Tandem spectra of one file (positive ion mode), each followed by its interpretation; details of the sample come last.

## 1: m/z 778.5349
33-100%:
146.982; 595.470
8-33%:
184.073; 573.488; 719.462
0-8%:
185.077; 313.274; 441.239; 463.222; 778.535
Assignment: Ion formula probably C42H78NNaO8P+. Class: Glycerophospholipids. tR 1081 s.
Peak assignments: 778.535: C42H78NNaO8P+ (precursor) | 719.462: C39H69NaO8P+ (loss of C3H9N) | 573.488: C37H65O4+ | 463.222: C23H37NaO6P+ | 146.982: C2H5NaO4P+

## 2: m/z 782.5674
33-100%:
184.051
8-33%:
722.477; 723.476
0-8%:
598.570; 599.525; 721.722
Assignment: Ion formula probably C44H81NO8P+. This scan alone may not settle the call. tR 1133 s.

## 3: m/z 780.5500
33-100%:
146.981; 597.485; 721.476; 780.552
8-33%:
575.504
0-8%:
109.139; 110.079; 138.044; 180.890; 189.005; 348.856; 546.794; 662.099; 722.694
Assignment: C42H80NNaO8P+; most likely C42H80NO8P as [M+Na]+. No structure assigned. Class: Glycerophospholipids. tR 1135 s.
Peak assignments: 780.552: C42H80NNaO8P+ (precursor) | 721.476: C39H71NaO8P+ (loss of C3H9N) | 575.504: C37H67O4+ | 146.981: C2H5NaO4P+

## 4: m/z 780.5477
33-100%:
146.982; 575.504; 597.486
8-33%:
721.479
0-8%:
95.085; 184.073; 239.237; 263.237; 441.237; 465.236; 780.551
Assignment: C42H80NNaO8P+; most likely C42H80NO8P as [M+Na]+. No structure assigned. tR 1143 s.
Peak assignments: 780.551: C42H80NNaO8P+ (precursor) | 721.479: C39H71NaO8P+ (loss of C3H9N) | 575.504: C37H67O4+ | 465.236: C23H39NaO6P+ | 146.982: C2H5NaO4P+

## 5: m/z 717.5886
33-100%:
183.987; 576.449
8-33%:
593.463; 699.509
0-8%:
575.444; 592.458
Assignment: Ion formula probably C40H82N2O6P+. tR 1166 s.

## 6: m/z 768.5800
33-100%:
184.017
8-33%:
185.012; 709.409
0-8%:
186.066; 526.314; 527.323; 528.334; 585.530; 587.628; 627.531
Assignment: Tentatively the lipid PC 36:3 (C44H82NO8P, [M+H-H2O]+). The selected precursor is its M+2 isotope peak. tR 1185 s.

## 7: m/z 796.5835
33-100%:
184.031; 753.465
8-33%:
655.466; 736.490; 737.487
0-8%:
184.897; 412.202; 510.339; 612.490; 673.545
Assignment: Ion formula probably C45H83NO8P+. tR 1188 s.

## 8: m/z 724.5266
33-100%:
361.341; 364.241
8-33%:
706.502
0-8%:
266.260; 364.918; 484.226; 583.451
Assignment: Ion formula probably C41H75NO7P+. Class: Glycerophospholipids. This scan alone may not settle the call. tR 1204 s.

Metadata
Organism: Homo sapiens
Mass spectrometer: LTQ Velos ETD
Clinical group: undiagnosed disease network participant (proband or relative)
Method: LC-MS/MS lipidomics positive mode
Material: blood plasma
Dataset: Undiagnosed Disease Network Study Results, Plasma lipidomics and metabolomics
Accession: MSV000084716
